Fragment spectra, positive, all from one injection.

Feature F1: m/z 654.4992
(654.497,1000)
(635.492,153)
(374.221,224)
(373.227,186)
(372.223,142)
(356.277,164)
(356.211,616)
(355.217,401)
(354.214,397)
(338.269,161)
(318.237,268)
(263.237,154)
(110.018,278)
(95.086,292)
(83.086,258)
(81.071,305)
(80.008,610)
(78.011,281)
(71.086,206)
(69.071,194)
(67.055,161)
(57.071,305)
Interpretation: Fragments with one fitting formula: 95.086 C7H11+, 83.086 C6H11+, 81.071 C6H9+, 67.055 C5H7+. No formula scored well. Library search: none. Retention 985 s.

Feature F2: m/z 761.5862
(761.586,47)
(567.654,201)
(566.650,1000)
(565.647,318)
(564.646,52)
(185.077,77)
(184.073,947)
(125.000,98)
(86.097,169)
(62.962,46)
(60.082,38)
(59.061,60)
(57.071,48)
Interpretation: Best ion formula, uncertain: C42H83NO8P+. What was isolated is the M+1 isotope of that ion. Retention 985 s.

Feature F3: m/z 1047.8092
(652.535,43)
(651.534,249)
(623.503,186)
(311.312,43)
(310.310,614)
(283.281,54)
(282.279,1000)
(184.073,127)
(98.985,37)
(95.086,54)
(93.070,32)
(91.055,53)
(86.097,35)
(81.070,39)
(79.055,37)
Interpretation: Best ion formula, uncertain: C61H112N2O9P+. This ion alone may not settle the call. Retention 989 s.

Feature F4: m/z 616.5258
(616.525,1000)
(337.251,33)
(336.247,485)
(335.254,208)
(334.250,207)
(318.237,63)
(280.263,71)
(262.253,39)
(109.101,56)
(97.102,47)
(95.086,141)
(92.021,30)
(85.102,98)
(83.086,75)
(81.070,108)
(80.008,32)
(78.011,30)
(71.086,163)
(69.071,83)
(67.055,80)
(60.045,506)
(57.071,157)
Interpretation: Fragments with one fitting formula: 109.101 C8H13+, 97.102 C7H13+, 95.086 C7H11+, 85.102 C6H13+, 83.086 C6H11+, 81.070 C6H9+, 71.086 C5H11+, 69.071 C5H9+. No formula scored well. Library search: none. Retention 993 s.

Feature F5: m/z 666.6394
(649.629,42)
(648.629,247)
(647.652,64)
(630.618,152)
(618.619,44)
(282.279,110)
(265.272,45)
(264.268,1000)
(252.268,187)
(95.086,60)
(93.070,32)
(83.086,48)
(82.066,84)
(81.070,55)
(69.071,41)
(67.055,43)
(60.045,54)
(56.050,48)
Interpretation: Composition C42H84NO4+; not identified further. Retention 1014 s.

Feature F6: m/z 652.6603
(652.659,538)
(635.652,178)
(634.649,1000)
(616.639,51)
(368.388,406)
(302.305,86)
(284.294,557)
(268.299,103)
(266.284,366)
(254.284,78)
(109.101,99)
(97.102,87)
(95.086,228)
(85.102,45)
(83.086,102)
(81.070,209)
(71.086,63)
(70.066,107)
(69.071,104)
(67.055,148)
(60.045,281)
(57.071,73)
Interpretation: Likely the lipid Cer 42:0;O2 (C42H85NO3, [M+H]+). Retention 1035 s.

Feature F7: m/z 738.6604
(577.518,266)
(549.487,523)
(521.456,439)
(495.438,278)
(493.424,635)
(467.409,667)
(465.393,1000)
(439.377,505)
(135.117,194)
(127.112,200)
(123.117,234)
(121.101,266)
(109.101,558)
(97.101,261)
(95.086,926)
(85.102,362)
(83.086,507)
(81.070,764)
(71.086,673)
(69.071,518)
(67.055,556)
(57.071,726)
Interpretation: Composition C45H88NO6+; not identified further. Estimated probability 1.00. Retention 1047 s.
Assigned peaks: 521.456 C33H61O4+ | 135.117 C10H15+ | 127.112 C8H15O+ | 123.117 C9H15+ | 121.101 C9H13+ | 109.101 C8H13+ | 97.101 C7H13+ | 95.086 C7H11+ | 85.102 C6H13+ | 83.086 C6H11+ | 81.070 C6H9+ | 71.086 C5H11+ | 69.071 C5H9+ | 67.055 C5H7+ | 57.071 C4H9+

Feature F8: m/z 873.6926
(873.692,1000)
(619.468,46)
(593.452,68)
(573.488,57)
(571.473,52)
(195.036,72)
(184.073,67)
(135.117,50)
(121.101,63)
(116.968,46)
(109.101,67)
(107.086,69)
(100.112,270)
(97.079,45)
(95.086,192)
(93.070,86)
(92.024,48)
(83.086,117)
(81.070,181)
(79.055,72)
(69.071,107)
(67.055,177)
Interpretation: Composition C55H94NaO6+; not identified further. Class: Glycerolipids. Estimated probability 0.94. Retention 1056 s.
Assigned peaks: 873.692 C55H94NaO6+ precursor | 571.473 C37H63O4+ | 184.073 C9H12O4+• | 135.117 C10H15+ | 121.101 C9H13+ | 109.101 C8H13+ | 107.086 C8H11+ | 95.086 C7H11+ | 93.070 C7H9+ | 83.086 C6H11+ | 81.070 C6H9+ | 79.055 C6H7+ | 69.071 C5H9+ | 67.055 C5H7+

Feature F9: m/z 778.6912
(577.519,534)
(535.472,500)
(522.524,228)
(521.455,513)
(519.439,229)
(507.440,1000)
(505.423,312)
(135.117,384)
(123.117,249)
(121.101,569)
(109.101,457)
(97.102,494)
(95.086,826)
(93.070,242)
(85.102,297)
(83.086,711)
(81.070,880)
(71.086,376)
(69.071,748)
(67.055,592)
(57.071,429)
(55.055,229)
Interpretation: Composition C48H92NO6+; not identified further. Class: Glycerolipids. Estimated probability 1.00. Retention 1069 s.
Assigned peaks: 577.519 C37H69O4+ | 535.472 C34H63O4+ | 522.524 C34H68NO2+ | 135.117 C10H15+ | 123.117 C9H15+ | 121.101 C9H13+ | 109.101 C8H13+ | 97.102 C7H13+ | 95.086 C7H11+ | 93.070 C7H9+ | 85.102 C6H13+ | 83.086 C6H11+ | 81.070 C6H9+ | 71.086 C5H11+ | 69.071 C5H9+ | 67.055 C5H7+ | 57.071 C4H9+ | 55.055 C4H7+

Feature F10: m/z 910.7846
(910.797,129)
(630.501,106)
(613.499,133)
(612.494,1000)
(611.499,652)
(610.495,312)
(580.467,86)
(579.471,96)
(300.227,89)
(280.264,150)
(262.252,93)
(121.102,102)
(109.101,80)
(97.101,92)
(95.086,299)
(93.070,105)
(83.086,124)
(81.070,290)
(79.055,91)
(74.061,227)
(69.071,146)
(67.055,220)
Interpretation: Best ion formula, uncertain: C58H104NO6+. Estimated probability 0.53. Retention 1071 s.
Assigned peaks: 910.797 C58H104NO6+ precursor | 610.495 C40H66O4+• | 280.264 C18H34NO+ | 121.102 C9H13+ | 109.101 C8H13+ | 97.101 C7H13+ | 95.086 C7H11+ | 93.070 C7H9+ | 83.086 C6H11+ | 81.070 C6H9+ | 79.055 C6H7+ | 69.071 C5H9+ | 67.055 C5H7+

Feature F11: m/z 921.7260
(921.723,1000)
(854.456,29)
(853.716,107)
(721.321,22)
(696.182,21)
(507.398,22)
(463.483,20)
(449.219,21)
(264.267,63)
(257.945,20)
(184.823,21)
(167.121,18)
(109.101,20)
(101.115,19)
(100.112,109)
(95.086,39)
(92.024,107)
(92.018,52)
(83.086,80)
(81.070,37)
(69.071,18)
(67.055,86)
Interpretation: Fragments with one fitting formula: 109.101 C8H13+, 100.112 C6H14N+, 95.086 C7H11+, 83.086 C6H11+, 81.070 C6H9+, 67.055 C5H7+. No formula scored well. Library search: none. Retention 1121 s.

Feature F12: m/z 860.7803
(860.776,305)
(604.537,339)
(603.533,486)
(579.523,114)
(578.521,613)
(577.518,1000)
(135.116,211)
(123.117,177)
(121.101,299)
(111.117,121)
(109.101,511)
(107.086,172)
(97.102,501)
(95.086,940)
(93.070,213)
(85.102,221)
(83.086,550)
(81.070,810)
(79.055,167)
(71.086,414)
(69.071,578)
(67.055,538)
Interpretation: Best ion formula, uncertain: C55H103O6+. What was isolated is the M+1 isotope of that ion. Estimated probability 0.60. Retention 1133 s.

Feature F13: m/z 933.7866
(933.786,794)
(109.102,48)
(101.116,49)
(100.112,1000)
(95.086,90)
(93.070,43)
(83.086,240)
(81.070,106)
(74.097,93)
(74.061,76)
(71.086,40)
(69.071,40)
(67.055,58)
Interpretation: Composition C59H106NaO6+; not identified further. This ion alone may not settle the call. Retention 1139 s.

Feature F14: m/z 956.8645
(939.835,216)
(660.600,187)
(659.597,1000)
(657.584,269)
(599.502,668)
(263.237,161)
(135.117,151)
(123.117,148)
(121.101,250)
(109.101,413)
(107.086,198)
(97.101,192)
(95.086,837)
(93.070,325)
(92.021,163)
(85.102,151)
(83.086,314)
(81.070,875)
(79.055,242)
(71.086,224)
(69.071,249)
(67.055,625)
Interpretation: Composition C61H114NO6+; not identified further. Class: Glycerolipids. Estimated probability 1.00. Retention 1154 s.
Assigned peaks: 657.584 C43H77O4+ | 263.237 C18H31O+ | 135.117 C10H15+ | 123.117 C9H15+ | 121.101 C9H13+ | 109.101 C8H13+ | 107.086 C8H11+ | 97.101 C7H13+ | 95.086 C7H11+ | 93.070 C7H9+ | 85.102 C6H13+ | 83.086 C6H11+ | 81.070 C6H9+ | 79.055 C6H7+ | 71.086 C5H11+ | 69.071 C5H9+ | 67.055 C5H7+

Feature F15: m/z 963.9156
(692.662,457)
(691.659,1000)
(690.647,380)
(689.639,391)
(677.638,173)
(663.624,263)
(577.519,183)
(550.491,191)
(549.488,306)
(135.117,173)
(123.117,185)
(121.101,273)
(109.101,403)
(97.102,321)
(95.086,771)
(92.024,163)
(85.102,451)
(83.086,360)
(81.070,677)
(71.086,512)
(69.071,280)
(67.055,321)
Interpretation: Best ion formula, uncertain: C61H120NO6+. Class: Glycerolipids. What was isolated is the M+1 isotope of that ion. Estimated probability 0.86. Retention 1205 s.

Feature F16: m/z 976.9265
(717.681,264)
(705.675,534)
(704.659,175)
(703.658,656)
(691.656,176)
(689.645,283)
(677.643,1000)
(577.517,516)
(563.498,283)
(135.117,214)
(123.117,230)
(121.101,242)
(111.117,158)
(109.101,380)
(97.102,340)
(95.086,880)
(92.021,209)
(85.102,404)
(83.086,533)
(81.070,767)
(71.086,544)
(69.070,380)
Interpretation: Composition C62H122NO6+; not identified further. Class: Glycerolipids. Estimated probability 0.99. Retention 1206 s.
Assigned peaks: 689.645 C45H85O4+ | 135.117 C10H15+ | 123.117 C9H15+ | 121.101 C9H13+ | 111.117 C8H15+ | 109.101 C8H13+ | 97.102 C7H13+ | 95.086 C7H11+ | 85.102 C6H13+ | 83.086 C6H11+ | 81.070 C6H9+ | 71.086 C5H11+ | 69.070 C5H9+

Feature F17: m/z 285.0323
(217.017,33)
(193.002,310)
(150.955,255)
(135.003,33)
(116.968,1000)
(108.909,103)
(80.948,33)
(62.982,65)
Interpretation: Likely inorganic or metal-containing ion. Estimated probability 0.80. Retention 1224 s.

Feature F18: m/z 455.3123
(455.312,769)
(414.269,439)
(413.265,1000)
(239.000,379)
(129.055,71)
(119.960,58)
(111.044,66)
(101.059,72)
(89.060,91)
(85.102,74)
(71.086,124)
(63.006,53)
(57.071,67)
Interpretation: Composition C27H44NaO4+; not identified further. This ion alone may not settle the call. Retention 1270 s.

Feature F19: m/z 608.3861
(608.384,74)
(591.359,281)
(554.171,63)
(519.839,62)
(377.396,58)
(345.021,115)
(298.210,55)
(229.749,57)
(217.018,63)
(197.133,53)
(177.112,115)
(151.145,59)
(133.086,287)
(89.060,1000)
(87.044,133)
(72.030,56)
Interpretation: [M+NH4]+ of C26H54O14; probably HO-PEG13-OH, OCCOCCOCCOCCOCCOCCOCCOCCOCCOCCOCCOCCOCCO or a near isomer. Class: Organooxygen compounds. Estimated probability 0.78. Retention 1314 s.
Chance of each structure for C26H54O14 [M+NH4]+: HO-PEG13-OH, OCCOCCOCCOCCOCCOCCOCCOCCOCCOCCOCCOCCOCCO: 0.47 | other: 0.53
Assigned peaks: 608.384 C26H58NO14+ precursor | 591.359 C26H55O14+ (NH3 lost) | 197.133 C15H17+ | 177.112 C8H17O4+ | 133.086 C6H13O3+ | 89.060 C4H9O2+ | 87.044 C4H7O2+

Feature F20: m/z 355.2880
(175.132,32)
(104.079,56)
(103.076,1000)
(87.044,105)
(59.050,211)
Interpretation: C17H40NO6+; most likely C17H36O6 as [M+NH4]+. No structure assigned. Class: Organooxygen compounds. What was isolated is the M+1 isotope of that ion. Estimated probability 0.88. Retention 1364 s.

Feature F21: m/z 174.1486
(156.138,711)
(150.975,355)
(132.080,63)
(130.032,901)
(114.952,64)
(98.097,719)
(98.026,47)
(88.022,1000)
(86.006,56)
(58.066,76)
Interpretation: Composition C9H20NO2+; not identified further. Much of the strong signal is not assigned to this ion. Retention 1376 s.

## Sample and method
Organism: Homo sapiens
Mass spectrometer: Q-Exactive MS
Study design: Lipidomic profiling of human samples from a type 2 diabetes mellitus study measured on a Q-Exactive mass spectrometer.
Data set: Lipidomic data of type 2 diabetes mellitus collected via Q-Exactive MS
